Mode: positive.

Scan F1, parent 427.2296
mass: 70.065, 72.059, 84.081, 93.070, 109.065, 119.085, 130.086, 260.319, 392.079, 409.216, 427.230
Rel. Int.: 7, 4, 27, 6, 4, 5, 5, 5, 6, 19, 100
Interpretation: By mass alone: 119.085 C9H11+, 109.065 C7H9O+, 93.070 C7H9+, 84.081 C5H10N+, 70.065 C4H8N+. Candidate ion formulas, none certain: C17H35N2O10+ 0.20. Observed at 3.3 min.

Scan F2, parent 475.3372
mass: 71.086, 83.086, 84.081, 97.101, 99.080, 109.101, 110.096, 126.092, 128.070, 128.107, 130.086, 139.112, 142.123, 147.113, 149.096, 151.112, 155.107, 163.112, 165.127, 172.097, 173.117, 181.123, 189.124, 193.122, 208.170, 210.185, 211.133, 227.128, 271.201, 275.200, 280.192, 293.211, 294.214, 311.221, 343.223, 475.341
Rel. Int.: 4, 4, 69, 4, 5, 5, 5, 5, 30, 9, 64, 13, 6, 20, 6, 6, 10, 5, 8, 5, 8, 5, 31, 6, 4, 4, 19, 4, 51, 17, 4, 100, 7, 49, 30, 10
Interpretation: Tentative composition C24H47N2O7+. Observed at 3.4 min.
Assigned peaks: 71.086 = C5H11+; 83.086 = C6H11+; 84.081 = C5H10N+; 97.101 = C7H13+; 99.080 = C6H11O+; 109.101 = C8H13+; 110.096 = C7H12N+; 126.092 = C7H12NO+; 128.070 = C6H10NO2+; 128.107 = C7H14NO+; 130.086 = C6H12NO2+; 139.112 = C9H15O+; 142.123 = C8H16NO+; 147.113 = C6H15N2O2+; 149.096 = C10H13O+; 151.112 = C10H15O+; 155.107 = C9H15O2+; 163.112 = C11H15O+; 165.127 = C11H17O+; 172.097 = C8H14NO3+; 173.117 = C9H17O3+; 181.123 = C11H17O2+; 189.124 = C8H17N2O3+; 193.122 = C12H17O2+; 208.170 = C13H22NO+; 210.185 = C13H24NO+; 211.133 = C12H19O3+; 227.128 = C12H19O4+; 271.201 = C14H27N2O3+; 311.221 = C18H31O4+; 343.223 = C17H31N2O5+; 475.341 = C24H47N2O7+ precursor

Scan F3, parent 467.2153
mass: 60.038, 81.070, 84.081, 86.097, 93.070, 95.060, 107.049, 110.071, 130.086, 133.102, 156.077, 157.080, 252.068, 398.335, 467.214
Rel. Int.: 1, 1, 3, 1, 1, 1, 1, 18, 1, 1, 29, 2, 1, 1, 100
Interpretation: Composition C24H32N2NaO6+; not identified further. Another ion of the same compound would help confirm this. Observed at 3.4 min.

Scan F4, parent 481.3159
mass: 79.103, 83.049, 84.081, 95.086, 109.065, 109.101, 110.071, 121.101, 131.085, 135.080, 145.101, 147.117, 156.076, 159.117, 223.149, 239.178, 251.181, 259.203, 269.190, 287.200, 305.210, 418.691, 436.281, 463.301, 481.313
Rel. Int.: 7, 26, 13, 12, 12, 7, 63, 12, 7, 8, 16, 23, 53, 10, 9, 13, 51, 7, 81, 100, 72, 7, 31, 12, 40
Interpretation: By mass alone: 159.117 C12H15+, 156.076 C6H10N3O2+, 147.117 C11H15+, 145.101 C11H13+, 131.085 C10H11+, 121.101 C9H13+, 110.071 C5H8N3+, 109.101 C8H13+, 95.086 C7H11+, 84.081 C5H10N+, 83.049 C5H7O+. Observed at 3.4 min.

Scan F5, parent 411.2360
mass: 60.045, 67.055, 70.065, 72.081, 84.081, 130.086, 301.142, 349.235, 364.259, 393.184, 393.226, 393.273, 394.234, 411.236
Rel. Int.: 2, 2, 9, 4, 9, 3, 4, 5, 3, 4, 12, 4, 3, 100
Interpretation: Neutral losses: H2O to 393.226. By mass alone: 84.081 C5H10N+, 72.081 C4H10N+, 70.065 C4H8N+, 67.055 C5H7+, 60.045 C2H6NO+. Candidate ion formulas, none certain: C21H32N4NaO3+ 0.14. Observed at 3.4 min.

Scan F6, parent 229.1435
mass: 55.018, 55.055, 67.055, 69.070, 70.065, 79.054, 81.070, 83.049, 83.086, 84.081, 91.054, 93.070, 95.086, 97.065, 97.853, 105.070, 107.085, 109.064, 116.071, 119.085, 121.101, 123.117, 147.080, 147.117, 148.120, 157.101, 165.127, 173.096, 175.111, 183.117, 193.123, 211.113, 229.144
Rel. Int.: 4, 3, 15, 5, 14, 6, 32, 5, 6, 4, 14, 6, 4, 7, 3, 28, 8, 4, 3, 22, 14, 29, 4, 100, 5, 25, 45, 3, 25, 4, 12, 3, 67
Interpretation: Neutral losses: 2 H2O to 193.123, 3 H2O to 175.111, CH2O2 + H2O to 165.127. By mass alone: 165.127 C11H17O+, 123.117 C9H15+, 121.101 C9H13+, 107.085 C8H11+, 97.065 C6H9O+, 93.070 C7H9+, 83.086 C6H11+, 81.070 C6H9+, 79.054 C6H7+, 70.065 C4H8N+, 69.070 C5H9+, 67.055 C5H7+. Observed at 3.3 min.

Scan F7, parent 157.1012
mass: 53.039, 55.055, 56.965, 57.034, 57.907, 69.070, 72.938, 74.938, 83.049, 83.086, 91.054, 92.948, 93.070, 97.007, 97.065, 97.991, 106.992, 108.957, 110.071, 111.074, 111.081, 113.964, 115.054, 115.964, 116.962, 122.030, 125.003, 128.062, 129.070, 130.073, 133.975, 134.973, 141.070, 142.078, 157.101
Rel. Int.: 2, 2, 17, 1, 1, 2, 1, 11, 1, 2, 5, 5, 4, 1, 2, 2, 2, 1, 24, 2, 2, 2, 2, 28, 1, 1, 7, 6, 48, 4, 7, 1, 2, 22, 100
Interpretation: Composition C12H13+; not identified further. Observed at 3.4 min.

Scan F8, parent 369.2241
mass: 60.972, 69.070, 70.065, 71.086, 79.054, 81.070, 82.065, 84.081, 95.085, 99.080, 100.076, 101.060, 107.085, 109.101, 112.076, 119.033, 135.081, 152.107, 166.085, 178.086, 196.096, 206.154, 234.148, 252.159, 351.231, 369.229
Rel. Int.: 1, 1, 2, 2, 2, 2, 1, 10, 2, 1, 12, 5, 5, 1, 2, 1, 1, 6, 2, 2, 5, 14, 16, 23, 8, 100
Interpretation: By mass alone: 135.081 C9H11O+, 112.076 C6H10NO+, 109.101 C8H13+, 107.085 C8H11+, 101.060 C5H9O2+, 100.076 C5H10NO+, 99.080 C6H11O+, 95.085 C7H11+, 84.081 C5H10N+, 82.065 C5H8N+, 81.070 C6H9+, 79.054 C6H7+, 71.086 C5H11+, 70.065 C4H8N+, 69.070 C5H9+. Observed at 3.4 min.

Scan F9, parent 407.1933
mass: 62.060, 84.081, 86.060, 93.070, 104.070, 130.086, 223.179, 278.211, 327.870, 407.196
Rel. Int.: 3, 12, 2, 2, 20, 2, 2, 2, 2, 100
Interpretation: Ion C22H28N2NaO4+, likely [M+Na]+ of C22H28N2O4; structure open. Another ion of the same compound would help confirm this. Observed at 3.4 min.
Assigned peaks: 62.060 = C2H8NO+; 84.081 = C5H10N+; 86.060 = C4H8NO+; 93.070 = C7H9+; 104.070 = C4H10NO2+; 130.086 = C6H12NO2+; 407.196 = C22H28N2NaO4+ precursor

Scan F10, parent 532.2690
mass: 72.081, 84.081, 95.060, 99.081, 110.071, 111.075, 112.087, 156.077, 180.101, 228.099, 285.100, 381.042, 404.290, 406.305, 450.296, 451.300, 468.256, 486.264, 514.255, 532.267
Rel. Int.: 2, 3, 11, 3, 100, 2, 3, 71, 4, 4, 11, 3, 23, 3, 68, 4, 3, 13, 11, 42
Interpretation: Neutral losses: CH2O2 to 486.264. By mass alone: 156.077 C6H10N3O2+, 110.071 C5H8N3+, 95.060 C5H7N2+. Candidate ion formulas, none certain: C24H42N3O8S+ 0.28. Observed at 3.4 min.

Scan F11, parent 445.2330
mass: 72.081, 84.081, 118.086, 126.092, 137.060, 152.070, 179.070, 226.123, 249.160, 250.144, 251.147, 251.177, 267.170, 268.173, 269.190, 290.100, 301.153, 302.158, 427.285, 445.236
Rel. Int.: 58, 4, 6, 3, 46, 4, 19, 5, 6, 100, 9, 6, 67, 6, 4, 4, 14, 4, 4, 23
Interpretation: Tentatively JBIR-94, COc1cc(CCC(=O)NCCCCNC(=O)CCc2ccc(O)c(OC)c2)ccc1O (C24H32N2O6, [M+H]+). Observed at 3.4 min.
Assigned peaks: 72.081 = C4H10N+; 118.086 = C5H12NO2+; 137.060 = C8H9O2+; 152.070 = C8H10NO2+; 179.070 = C10H11O3+; 226.123 = C15H16NO+; 249.160 = C14H21N2O2+; 250.144 = C14H20NO3+; 251.177 = C14H23N2O2+; 267.170 = C14H23N2O3+; 269.190 = C19H25O+; 301.153 = C17H21N2O3+; 445.236 = C24H33N2O6+ precursor
Ranked candidates for C24H32N2O6 [M+H]+: 0.68 JBIR-94, COc1cc(CCC(=O)NCCCCNC(=O)CCc2ccc(O)c(OC)c2)ccc1O; 0.32 not listed

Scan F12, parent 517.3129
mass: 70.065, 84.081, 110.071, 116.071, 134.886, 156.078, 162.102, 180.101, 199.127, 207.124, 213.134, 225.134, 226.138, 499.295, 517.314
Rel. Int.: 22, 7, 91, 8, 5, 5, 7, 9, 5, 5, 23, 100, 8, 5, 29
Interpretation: By mass alone: 162.102 C9H12N3+, 116.071 C5H10NO2+, 110.071 C5H8N3+, 84.081 C5H10N+, 70.065 C4H8N+. Candidate ion formulas, none certain: C26H41N6O5+ 0.13. Observed at 3.3 min.

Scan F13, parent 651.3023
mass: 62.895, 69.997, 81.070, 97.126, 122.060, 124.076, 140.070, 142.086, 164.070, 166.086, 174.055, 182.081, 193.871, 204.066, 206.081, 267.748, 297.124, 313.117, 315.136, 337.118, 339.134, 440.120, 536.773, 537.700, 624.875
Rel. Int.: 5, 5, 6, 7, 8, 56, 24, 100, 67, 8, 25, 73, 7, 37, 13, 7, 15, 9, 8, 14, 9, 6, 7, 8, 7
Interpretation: Ion C34H43N4O9+, likely [M+H]+ of C34H42N4O9; structure open. This scan alone may not settle the call. Observed at 3.4 min.
Assigned peaks: 81.070 = C6H9+; 122.060 = C7H8NO+; 124.076 = C7H10NO+; 140.070 = C7H10NO2+; 142.086 = C7H12NO2+; 164.070 = C9H10NO2+; 166.086 = C9H12NO2+; 174.055 = C10H8NO2+; 182.081 = C9H12NO3+; 204.066 = C11H10NO3+; 206.081 = C11H12NO3+; 297.124 = C17H17N2O3+; 313.117 = C17H17N2O4+; 337.118 = C19H17N2O4+; 339.134 = C19H19N2O4+

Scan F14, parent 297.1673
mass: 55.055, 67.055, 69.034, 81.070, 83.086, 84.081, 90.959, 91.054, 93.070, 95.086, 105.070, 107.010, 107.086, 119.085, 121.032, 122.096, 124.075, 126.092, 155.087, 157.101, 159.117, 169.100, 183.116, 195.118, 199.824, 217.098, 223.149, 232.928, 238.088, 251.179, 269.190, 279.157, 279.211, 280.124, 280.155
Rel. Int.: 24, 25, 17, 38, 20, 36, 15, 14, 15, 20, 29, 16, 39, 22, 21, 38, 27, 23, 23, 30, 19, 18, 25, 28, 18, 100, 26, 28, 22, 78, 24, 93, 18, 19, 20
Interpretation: Neutral losses: H2O to 279.157. By mass alone: 169.100 C13H13+, 159.117 C12H15+, 157.101 C12H13+, 126.092 C7H12NO+, 122.096 C8H12N+, 119.085 C9H11+, 107.086 C8H11+, 105.070 C8H9+, 95.086 C7H11+, 93.070 C7H9+, 91.054 C7H7+, 84.081 C5H10N+, 83.086 C6H11+, 81.070 C6H9+, 69.034 C4H5O+, 67.055 C5H7+, 55.055 C4H7+. Observed at 3.3 min.

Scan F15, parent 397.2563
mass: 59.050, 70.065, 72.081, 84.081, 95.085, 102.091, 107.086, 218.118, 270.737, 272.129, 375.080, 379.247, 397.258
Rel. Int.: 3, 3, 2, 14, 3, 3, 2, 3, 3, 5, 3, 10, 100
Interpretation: Neutral losses: H2O to 379.247. By mass alone: 107.086 C8H11+, 95.085 C7H11+, 84.081 C5H10N+, 72.081 C4H10N+, 70.065 C4H8N+, 59.050 C3H7O+. Observed at 3.4 min.

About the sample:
Organism: Mus musculus
Mass spectrometer: Q Exactive
Sleep: sleep deprivation
Treatment: BBS (control)
Method: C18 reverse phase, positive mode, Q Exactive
Strain: C57BL/6N
Material: stool
Latitude and longitude as deposited: 42.06 N, 87.67 W
Extract: methanol-water (1:1)
Time: surgery
Project: ONR Primary - Stool
